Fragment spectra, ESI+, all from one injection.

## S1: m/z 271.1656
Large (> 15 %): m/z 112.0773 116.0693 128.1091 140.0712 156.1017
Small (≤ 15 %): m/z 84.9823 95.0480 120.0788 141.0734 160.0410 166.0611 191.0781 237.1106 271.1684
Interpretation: Best ion formula, uncertain: C13H23N2O4+. A better scan would help confirm this. Eluted at 2.6 min.

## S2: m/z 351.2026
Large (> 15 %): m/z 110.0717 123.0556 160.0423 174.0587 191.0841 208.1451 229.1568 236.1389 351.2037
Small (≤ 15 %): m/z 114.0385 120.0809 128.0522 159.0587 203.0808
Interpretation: Best ion formula, uncertain: C17H27N4O4+. A better scan would help confirm this. Eluted at 2.6 min.

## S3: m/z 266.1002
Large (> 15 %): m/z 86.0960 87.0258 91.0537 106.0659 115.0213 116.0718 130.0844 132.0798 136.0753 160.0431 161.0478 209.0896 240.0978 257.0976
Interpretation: Best ion formula, uncertain: C11H17NNaO5+. This ion alone may not settle the call. Some main peaks are unassigned, so the spectrum may be mixed. Eluted at 2.6 min.

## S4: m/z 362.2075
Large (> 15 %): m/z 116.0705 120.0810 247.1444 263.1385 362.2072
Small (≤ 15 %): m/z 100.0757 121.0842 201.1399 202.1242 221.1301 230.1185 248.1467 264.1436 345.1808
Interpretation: Fragment formulas: 263.1385 C14H19N2O3+, 247.1444 C14H19N2O2+, 120.0810 C8H10N+, 116.0705 C5H10NO2+. Tentatively Val-Phe-Pro, CC(C)C(N)C(=O)NC(Cc1ccccc1)C(=O)N1CCCC1C(=O)O or a related isomer (C19H27N3O4, [M+H]+). Class: Carboxylic acids and derivatives. Eluted at 2.6 min.

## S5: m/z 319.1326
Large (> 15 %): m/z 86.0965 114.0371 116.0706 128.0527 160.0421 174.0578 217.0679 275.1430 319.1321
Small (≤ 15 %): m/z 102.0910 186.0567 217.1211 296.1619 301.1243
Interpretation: Neutral losses: CO2 to 275.1430. Ion C13H23N2O5S+, likely [M+H]+ of C13H22N2O5S; structure open. A better scan would help confirm this. Eluted at 2.6 min.

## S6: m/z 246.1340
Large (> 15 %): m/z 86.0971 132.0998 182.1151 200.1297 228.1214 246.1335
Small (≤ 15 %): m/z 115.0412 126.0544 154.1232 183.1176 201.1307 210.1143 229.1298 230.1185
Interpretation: Neutral losses: CH2O2 to 200.1297. The ion is C11H20NO5+. A better scan would help confirm this. Eluted at 2.7 min.

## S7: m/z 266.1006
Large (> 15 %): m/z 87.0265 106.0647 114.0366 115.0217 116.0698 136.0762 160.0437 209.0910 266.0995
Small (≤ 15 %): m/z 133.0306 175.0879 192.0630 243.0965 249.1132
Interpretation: Best ion formula, uncertain: C11H17NNaO5+. This ion alone may not settle the call. Eluted at 2.7 min.

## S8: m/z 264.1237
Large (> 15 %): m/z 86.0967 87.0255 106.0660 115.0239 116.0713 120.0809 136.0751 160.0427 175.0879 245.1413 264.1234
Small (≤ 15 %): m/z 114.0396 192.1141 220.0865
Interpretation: Best ion formula, uncertain: C14H18NO4+. Eluted at 2.7 min.

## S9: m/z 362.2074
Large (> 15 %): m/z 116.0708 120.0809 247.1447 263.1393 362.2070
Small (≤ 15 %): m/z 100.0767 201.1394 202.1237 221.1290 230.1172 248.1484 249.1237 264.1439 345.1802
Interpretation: Fragment formulas: 263.1393 C14H19N2O3+, 247.1447 C14H19N2O2+, 120.0809 C8H10N+. Tentatively Val-Phe-Pro, CC(C)C(N)C(=O)NC(Cc1ccccc1)C(=O)N1CCCC1C(=O)O or a related isomer (C19H27N3O4, [M+H]+). Class: Carboxylic acids and derivatives. Eluted at 2.7 min.

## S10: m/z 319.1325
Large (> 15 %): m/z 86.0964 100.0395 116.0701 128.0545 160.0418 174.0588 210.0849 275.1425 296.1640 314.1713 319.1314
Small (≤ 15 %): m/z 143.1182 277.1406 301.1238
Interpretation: Neutral losses: CO2 to 275.1425. Ion C13H23N2O5S+, likely [M+H]+ of C13H22N2O5S; structure open. Class: Carboxylic acids and derivatives. A better scan would help confirm this. Eluted at 2.7 min.

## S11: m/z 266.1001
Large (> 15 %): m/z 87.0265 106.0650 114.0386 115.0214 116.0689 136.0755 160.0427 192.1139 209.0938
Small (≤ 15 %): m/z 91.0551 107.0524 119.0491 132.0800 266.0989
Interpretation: Best ion formula, uncertain: C11H17NNaO5+. This ion alone may not settle the call. Eluted at 2.7 min.

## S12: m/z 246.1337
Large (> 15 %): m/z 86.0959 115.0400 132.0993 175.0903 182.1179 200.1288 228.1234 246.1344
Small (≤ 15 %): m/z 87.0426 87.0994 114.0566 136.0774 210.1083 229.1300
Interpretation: Neutral losses: H2O to 228.1234, CH2O2 to 200.1288, CH2O2 + H2O to 182.1179. Ion C11H20NO5+, likely [M+H]+ of C11H19NO5; structure open. A better scan would help confirm this. Eluted at 2.7 min.

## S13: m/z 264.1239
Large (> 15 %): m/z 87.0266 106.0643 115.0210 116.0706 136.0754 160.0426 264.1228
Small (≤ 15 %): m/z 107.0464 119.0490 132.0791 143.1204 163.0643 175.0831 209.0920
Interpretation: Assigned ions: 136.0754 C8H10NO+, 119.0490 C8H7O+, 116.0706 C5H10NO2+, 106.0643 C7H8N+. Best ion formula, uncertain: C14H18NO4+. Eluted at 2.7 min.

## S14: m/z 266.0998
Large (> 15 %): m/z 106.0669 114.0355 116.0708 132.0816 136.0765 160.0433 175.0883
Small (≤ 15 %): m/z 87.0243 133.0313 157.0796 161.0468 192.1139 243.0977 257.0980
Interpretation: Best ion formula, uncertain: C11H17NNaO5+. This ion alone may not settle the call. Eluted at 2.7 min.

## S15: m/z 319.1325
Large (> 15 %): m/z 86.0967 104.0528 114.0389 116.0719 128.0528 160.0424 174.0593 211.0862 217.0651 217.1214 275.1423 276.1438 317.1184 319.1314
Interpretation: Neutral losses: CO2 to 275.1423. Ion C13H23N2O5S+, likely [M+H]+ of C13H22N2O5S; structure open. Class: Carboxylic acids and derivatives. A better scan would help confirm this. Eluted at 2.7 min.

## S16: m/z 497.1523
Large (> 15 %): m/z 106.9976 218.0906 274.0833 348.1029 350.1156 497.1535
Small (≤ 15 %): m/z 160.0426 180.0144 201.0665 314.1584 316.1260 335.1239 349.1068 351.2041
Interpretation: No formula scored well. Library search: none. Eluted at 2.7 min.

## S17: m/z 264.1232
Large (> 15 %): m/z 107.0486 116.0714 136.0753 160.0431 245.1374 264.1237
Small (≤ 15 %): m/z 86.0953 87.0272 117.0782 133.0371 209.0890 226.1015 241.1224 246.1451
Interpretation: Main product ions: 136.0753 C8H10NO+, 116.0714 C5H10NO2+, 107.0486 C7H7O+. Ion C14H18NO4+, likely [M+H]+ of C14H17NO4; structure open. Eluted at 2.7 min.

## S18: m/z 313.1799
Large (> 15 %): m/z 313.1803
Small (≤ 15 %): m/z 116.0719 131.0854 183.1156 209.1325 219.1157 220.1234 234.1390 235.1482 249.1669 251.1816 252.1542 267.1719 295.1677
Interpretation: Fragments with one fitting formula: 131.0854 C10H11+. No formula scored well. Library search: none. Eluted at 2.7 min.

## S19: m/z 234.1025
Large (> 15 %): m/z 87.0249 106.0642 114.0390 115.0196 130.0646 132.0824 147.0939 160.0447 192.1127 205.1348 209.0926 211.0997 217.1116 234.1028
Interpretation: Fragments with one fitting formula: 130.0646 C9H8N+. No formula scored well. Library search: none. Eluted at 2.8 min.

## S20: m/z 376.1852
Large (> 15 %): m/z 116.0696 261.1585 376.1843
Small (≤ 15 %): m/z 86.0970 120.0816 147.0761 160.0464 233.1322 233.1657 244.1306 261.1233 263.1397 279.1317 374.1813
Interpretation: Fragments with one fitting formula: 147.0761 C5H11N2O3+, 120.0816 C8H10N+, 116.0696 C5H10NO2+, 86.0970 C5H12N+. No formula scored well. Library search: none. Eluted at 2.8 min.

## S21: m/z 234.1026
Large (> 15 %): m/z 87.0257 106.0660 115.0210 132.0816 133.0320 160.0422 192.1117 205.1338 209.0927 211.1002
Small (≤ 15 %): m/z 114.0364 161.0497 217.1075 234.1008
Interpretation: Fragments with one fitting formula: 132.0816 C9H10N+, 106.0660 C7H8N+. No formula scored well. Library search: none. Eluted at 2.8 min.

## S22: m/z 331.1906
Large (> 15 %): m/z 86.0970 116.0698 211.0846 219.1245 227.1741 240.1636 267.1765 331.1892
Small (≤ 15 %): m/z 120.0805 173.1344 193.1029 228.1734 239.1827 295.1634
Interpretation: Fragments with one fitting formula: 120.0805 C8H10N+, 116.0698 C5H10NO2+, 86.0970 C5H12N+. No formula scored well. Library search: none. Eluted at 2.8 min.

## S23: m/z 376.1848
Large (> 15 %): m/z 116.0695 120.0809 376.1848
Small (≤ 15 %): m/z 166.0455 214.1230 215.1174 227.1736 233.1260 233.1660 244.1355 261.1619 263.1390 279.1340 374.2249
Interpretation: Fragments with one fitting formula: 120.0809 C8H10N+. No formula scored well. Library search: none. Eluted at 2.8 min.

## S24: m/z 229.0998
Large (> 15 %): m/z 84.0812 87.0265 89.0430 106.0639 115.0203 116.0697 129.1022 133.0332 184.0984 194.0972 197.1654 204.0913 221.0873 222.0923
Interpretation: Fragments with one fitting formula: 116.0697 C5H10NO2+, 84.0812 C5H10N+. No formula scored well. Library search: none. Eluted at 2.8 min.

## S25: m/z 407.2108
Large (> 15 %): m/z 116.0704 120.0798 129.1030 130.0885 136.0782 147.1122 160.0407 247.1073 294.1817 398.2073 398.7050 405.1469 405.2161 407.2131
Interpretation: Fragments with one fitting formula: 147.1122 C6H15N2O2+, 129.1030 C6H13N2O+, 120.0798 C8H10N+, 116.0704 C5H10NO2+. No formula scored well. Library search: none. Eluted at 2.8 min.

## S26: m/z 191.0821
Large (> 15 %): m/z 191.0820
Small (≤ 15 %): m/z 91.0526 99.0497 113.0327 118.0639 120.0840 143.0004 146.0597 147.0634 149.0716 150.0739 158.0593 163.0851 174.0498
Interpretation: Neutral losses: C2H2O to 149.0716, CH3NO to 146.0597. Peaks explained: 149.0716 C8H9N2O+, 146.0597 C9H8NO+. Best ion formula, uncertain: C10H11N2O2+. Eluted at 2.8 min.

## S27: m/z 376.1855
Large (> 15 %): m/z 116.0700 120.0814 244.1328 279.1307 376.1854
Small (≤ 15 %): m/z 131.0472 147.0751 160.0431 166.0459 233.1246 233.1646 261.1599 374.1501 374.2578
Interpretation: Fragments with one fitting formula: 120.0814 C8H10N+, 116.0700 C5H10NO2+. No formula scored well. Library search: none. Eluted at 2.8 min.

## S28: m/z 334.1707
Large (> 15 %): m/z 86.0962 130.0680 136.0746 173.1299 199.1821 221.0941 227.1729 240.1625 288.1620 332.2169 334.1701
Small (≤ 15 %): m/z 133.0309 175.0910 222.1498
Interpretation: Fragments with one fitting formula: 86.0962 C5H12N+. No formula scored well. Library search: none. Eluted at 2.8 min.

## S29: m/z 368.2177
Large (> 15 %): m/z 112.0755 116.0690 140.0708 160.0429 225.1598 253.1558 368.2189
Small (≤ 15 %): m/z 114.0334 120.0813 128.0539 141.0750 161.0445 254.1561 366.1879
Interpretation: Ion C18H30N3O5+, likely [M+H]+ of C18H29N3O5; structure open. Eluted at 2.9 min.
Structure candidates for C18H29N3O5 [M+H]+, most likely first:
0.08 CCC(C)C(NC(=O)C1CCCN1C(C)=O)C(=O)N1CCCC1C(=O)O (in silico)
0.06 CC(=O)N1CCCC1C(=O)NC(CC(C)C)C(=O)N1CCCC1C(=O)O (in silico)
0.86 something else

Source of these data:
Organism or sample type: Mus musculus
MS platform: maXis
Preparation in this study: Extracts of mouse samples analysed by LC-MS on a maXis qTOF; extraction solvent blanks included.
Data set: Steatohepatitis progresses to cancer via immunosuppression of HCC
